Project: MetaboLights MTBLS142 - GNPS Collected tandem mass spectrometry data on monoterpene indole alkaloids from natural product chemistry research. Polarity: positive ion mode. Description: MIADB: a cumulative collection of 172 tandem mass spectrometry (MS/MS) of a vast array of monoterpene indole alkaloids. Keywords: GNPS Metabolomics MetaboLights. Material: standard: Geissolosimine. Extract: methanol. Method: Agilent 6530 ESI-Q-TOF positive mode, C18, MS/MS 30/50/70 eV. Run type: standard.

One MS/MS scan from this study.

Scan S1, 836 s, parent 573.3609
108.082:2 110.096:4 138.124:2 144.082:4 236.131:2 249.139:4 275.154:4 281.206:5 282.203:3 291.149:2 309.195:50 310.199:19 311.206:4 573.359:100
[M+H]+ of C38H44N4O; probably Geissolosimine, CC=C1CN2C3CC1C(C1OCC4C5CC6N(CCC67c6ccccc6N1C47)CC5CC)C2Cc1c3[nH]c2ccccc12 or a near isomer. Confidence 0.76.
Structure candidates for C38H44N4O [M+H]+, most likely first: Geissolosimine, CC=C1CN2C3CC1C(C1OCC4C5CC6N(CCC67c6ccccc6N1C47)CC5CC)C2Cc1c3[nH]c2ccccc12, p=47% | CC=C1CC2C(C3OCC4C5CC6N(CCC67c6ccccc6N3C47)CC5CC)C3Cc4c([nH]c5ccccc45)C2N3C1, p=26% | other, p=27%
Peak assignments: 573.359 = C38H45N4O+ precursor | 309.195 = C20H25N2O+ | 291.149 = C19H19N2O+ | 275.154 = C19H19N2+ | 249.139 = C17H17N2+ | 144.082 = C10H10N+ | 110.096 = C7H12N+ | 108.082 = C7H10N+
